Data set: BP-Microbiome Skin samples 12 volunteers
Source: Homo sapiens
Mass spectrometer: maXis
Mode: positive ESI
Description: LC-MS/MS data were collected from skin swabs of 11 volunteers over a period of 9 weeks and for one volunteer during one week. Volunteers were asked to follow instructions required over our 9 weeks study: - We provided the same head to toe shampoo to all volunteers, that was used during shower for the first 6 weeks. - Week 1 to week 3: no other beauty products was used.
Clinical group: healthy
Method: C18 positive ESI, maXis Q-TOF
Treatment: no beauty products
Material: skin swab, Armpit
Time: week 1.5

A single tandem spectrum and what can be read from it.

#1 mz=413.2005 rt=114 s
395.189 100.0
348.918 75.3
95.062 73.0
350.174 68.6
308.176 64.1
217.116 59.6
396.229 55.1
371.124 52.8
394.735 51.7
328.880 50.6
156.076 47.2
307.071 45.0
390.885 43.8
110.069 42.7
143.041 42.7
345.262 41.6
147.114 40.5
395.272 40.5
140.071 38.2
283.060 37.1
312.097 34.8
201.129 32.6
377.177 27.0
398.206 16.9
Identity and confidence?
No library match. Formula: undetermined. Mass differences fit H2O to 395.189, 2 H2O to 377.177.
